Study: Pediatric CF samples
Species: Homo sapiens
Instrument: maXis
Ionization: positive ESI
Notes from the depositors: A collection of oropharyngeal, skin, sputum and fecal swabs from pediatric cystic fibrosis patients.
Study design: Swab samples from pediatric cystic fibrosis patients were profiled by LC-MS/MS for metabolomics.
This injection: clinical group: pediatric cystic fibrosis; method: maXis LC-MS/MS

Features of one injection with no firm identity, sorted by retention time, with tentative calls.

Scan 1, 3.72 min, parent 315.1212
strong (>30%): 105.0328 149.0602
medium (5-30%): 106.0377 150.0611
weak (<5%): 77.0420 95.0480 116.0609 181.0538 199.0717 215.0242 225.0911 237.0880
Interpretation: [M+H]+ of C18H18O5; probably Diethylene glycol dibenzoate, O=C(OCCOCCOC(=O)c1ccccc1)c1ccccc1 or a near isomer. This scan alone may not settle the call.
Assigned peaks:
  105.0328 C7H5O+
  149.0602 C9H9O2+
Candidates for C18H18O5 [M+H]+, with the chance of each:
  Diethylene glycol dibenzoate, O=C(OCCOCCOC(=O)c1ccccc1)c1ccccc1, p=0.38
  2-[2-(2-benzoyloxyethoxy)ethyl]benzoic acid, O=C(OCCOCCc1ccccc1C(=O)O)c1ccccc1, p=0.11
  other, p=0.51

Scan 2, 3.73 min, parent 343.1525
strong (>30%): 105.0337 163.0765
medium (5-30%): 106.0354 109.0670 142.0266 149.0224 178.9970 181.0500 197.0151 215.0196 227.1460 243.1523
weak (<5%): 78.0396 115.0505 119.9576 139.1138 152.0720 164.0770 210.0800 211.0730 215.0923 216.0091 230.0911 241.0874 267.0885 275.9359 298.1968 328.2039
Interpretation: [M+H]+ of C20H22O5; probably Di(propylene glycol) dibenzoate, CC(COCC(C)OC(=O)c1ccccc1)OC(=O)c1ccccc1 or a near isomer.
Assigned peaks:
  105.0337 C7H5O+
  142.0266 C6H6O4+•
  149.0224 C8H5O3+
  181.0500 C9H9O4+
Candidates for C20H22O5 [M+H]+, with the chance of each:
  Di(propylene glycol) dibenzoate, CC(COCC(C)OC(=O)c1ccccc1)OC(=O)c1ccccc1, p=0.43
  2-(2-benzoyloxypropoxy)propyl benzoate, CC(COC(=O)c1ccccc1)OCC(C)OC(=O)c1ccccc1, p=0.13
  3-(2-benzoyloxypropoxy)propyl benzoate, CC(COCCCOC(=O)c1ccccc1)OC(=O)c1ccccc1, p=0.12
  other, p=0.32

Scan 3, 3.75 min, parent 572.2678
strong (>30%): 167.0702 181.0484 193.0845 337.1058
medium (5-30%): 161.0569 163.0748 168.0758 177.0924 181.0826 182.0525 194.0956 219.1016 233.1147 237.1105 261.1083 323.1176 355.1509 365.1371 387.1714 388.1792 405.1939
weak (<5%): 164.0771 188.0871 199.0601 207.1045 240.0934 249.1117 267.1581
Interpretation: [M+NH4]+ of C27H38O12; a weak lead is Ssioriside, COc1cc(CC(CO)C(COC2OCC(O)C(O)C2O)Cc2cc(OC)c(O)c(OC)c2)cc(OC)c1O or something close to it. This scan alone may not settle the call.
Assigned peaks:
  163.0748 C10H11O2+
  167.0702 C9H11O3+
  181.0484 C9H9O4+
  193.0845 C11H13O3+
  194.0956 C14H12N+
  199.0601 C9H11O5+
  219.1016 C13H15O3+
  237.1105 C13H17O4+
  249.1117 C14H17O4+
  267.1581 C15H23O4+
  388.1792 C14H30NO11+
  405.1939 C15H33O12+
Candidates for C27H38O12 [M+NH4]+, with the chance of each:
  Ssioriside, COc1cc(CC(CO)C(COC2OCC(O)C(O)C2O)Cc2cc(OC)c(O)c(OC)c2)cc(OC)c1O, p=0.34
  other, p=0.66

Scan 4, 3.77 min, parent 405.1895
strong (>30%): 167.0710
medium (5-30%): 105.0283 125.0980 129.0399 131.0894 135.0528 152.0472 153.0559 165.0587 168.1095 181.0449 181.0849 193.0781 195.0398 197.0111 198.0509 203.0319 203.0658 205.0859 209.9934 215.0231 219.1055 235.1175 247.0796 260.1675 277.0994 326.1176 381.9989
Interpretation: Tentative composition C22H29O7+. This ion alone may not settle the call.

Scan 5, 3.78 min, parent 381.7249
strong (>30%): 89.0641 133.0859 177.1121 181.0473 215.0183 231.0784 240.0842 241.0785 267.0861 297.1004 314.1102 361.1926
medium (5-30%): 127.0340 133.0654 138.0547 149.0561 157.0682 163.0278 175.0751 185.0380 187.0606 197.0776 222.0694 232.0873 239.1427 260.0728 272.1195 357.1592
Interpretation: Fragments with one fitting formula: 138.0547 C7H8NO2+, 133.0859 C6H13O3+. No formula scored well. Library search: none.

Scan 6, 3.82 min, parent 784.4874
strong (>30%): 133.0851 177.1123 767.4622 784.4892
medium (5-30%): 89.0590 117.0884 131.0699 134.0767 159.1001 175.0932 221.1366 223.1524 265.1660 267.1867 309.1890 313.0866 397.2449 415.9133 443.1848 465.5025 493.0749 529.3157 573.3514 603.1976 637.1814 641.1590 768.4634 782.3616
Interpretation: Likely HO-PEG17-OH, OCCOCCOCCOCCOCCOCCOCCOCCOCCOCCOCCOCCOCCOCCOCCOCCOCCO (C34H70O18, [M+NH4]+).
Assigned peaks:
  89.0590 C4H9O2+ from *CCOCCO
  131.0699 C6H11O3+
  133.0851 C6H13O3+ from *CCOCCOCCO
  177.1123 C8H17O4+ from *CCOCCOCCOCCO
  221.1366 C10H21O5+ from *CCOCCOCCOCCOCCO
  223.1524 C10H23O5+ from *CCOCCOCCOCCOCCO
  309.1890 C14H29O7+ from *CCOCCOCCOCCOCCOCCOCCO
  313.0866 C21H13O3+
  397.2449 C21H35NO6+•
  767.4622 C34H71O18+ loss of NH3
  784.4892 precursor
Candidates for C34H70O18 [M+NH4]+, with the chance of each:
  HO-PEG17-OH, OCCOCCOCCOCCOCCOCCOCCOCCOCCOCCOCCOCCOCCOCCOCCOCCOCCO, p=0.88
  other, p=0.12

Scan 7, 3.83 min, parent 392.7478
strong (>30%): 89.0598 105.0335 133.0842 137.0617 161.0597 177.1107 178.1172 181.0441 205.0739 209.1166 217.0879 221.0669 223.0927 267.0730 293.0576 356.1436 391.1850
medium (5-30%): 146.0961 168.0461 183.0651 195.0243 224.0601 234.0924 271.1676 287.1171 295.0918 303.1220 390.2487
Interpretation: Fragments with one fitting formula: 146.0961 C10H12N+, 89.0598 C4H9O2+. No formula scored well. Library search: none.

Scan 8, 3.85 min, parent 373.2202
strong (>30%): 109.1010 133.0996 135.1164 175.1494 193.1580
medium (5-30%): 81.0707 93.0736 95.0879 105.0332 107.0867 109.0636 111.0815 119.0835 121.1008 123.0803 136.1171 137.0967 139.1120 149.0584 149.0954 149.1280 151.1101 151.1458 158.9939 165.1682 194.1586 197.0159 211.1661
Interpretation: Ion C19H33O7+, likely [M+H]+ of C19H32O7; structure open. This scan alone may not settle the call.
Assigned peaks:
  105.0332 C7H5O+
  109.0636 C7H9O+
  109.1010 C8H13+
  121.1008 C9H13+
  123.0803 C8H11O+
  135.1164 C10H15+
  137.0967 C9H13O+
  139.1120 C9H15O+
  149.0584 C9H9O2+
  149.0954 C10H13O+
  193.1580 C13H21O+
Candidates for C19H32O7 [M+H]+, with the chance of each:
  CC1=C(CCC(C)OC2OC(CO)C(O)C(O)C2O)C(C)(C)CC(=O)C1, p=0.12
  CC1=CC(=O)CC(C)(C)C1CCC(C)OC1OC(CO)C(O)C(O)C1O, p=0.03
  CC(=O)CCC1=C(C)CC(OC2OC(CO)C(O)C(O)C2O)CC1(C)C, p=0.03
  other, p=0.82

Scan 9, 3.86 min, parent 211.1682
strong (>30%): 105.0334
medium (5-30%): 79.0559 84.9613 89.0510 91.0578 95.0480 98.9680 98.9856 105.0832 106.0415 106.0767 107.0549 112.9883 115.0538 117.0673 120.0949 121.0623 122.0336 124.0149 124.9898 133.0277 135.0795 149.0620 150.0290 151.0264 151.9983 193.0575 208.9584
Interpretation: Tentative composition C13H23O2+.

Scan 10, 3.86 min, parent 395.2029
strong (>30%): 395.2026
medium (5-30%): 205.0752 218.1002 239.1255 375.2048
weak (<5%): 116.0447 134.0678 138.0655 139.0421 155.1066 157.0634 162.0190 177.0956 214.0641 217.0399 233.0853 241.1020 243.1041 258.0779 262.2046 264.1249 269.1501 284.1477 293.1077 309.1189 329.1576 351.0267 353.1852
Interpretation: Ion formula C19H32NaO7+; adduct and structure open. This ion alone may not settle the call.

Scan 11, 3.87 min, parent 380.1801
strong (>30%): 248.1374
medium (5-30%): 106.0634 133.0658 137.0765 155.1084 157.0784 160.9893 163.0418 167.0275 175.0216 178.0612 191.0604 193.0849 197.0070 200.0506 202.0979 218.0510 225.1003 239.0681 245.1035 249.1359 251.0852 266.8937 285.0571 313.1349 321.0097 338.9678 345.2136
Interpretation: Tentative composition C18H26N3O6+.
Assigned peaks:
  178.0612 C8H8N3O2+
  191.0604 C13H7N2+
  193.0849 C11H13O3+
  197.0070 C8H5O6+
  248.1374 C13H18N3O2+
  249.1359 C14H19NO3+•

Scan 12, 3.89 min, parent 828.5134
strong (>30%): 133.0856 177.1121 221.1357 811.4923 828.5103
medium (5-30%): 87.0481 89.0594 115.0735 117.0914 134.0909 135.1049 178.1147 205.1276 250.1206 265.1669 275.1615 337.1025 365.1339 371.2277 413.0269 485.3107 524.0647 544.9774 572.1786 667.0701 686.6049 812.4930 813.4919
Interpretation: Tentatively OCCOCCOCCOCCOCCOCCOCCOCCOCCOCCOCCOCCOCCOCCOCCOCCOCCOCCO (C36H74O19, [M+NH4]+). This scan alone may not settle the call.
Assigned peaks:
  89.0594 C4H9O2+
  117.0914 C6H13O2+
  133.0856 C6H13O3+
  177.1121 C8H17O4+
  250.1206 C17H16NO+
  371.2277 C16H35O9+
  828.5103 precursor
Candidates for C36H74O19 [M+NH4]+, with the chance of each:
  OCCOCCOCCOCCOCCOCCOCCOCCOCCOCCOCCOCCOCCOCCOCCOCCOCCOCCO, p=0.68
  other, p=0.32

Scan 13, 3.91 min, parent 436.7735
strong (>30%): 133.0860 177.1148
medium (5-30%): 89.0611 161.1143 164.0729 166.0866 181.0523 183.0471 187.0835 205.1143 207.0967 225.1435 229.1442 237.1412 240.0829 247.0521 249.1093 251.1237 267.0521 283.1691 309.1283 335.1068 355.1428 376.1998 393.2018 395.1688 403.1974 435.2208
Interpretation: Fragments with one fitting formula: 166.0866 C9H12NO2+, 133.0860 C6H13O3+. No formula scored well. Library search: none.

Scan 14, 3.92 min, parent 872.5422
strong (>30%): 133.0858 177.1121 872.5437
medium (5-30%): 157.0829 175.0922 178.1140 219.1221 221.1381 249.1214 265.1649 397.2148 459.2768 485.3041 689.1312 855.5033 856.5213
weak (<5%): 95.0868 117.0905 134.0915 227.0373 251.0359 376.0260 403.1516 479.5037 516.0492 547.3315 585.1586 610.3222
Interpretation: Likely OCCOCCOCCOCCOCCOCCOCCOCCOCCOCCOCCOCCOCCOCCOCCOCCOCCOCCOCCO (C38H78O20, [M+NH4]+).
Assigned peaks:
  117.0905 C6H13O2+
  133.0858 C6H13O3+ from *CCOCCOCCO
  177.1121 C8H17O4+ from *CCOCCOCCOCCO
  219.1221 C10H19O5+
  221.1381 C10H21O5+ from *CCOCCOCCOCCOCCO
  265.1649 C12H25O6+ from *CCOCCOCCOCCOCCOCCO
  397.2148 C28H29O2+
  403.1516 C25H23O5+
  459.2768 C20H43O11+ from *OCCOCCOCCOCCOCCOCCOCCOCCOCCOCCO
  547.3315 C24H51O13+ from *OCCOCCOCCOCCOCCOCCOCCOCCOCCOCCOCCOCCO
  872.5437 precursor
Candidates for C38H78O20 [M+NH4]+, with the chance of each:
  OCCOCCOCCOCCOCCOCCOCCOCCOCCOCCOCCOCCOCCOCCOCCOCCOCCOCCOCCO, p=0.72
  other, p=0.28

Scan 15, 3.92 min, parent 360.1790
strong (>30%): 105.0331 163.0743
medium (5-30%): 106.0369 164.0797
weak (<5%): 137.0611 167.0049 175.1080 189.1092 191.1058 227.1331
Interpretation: Ion formula C20H26NO5+; adduct and structure open. This scan alone may not settle the call.
Assigned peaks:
  105.0331 C7H5O+
  163.0743 C10H11O2+
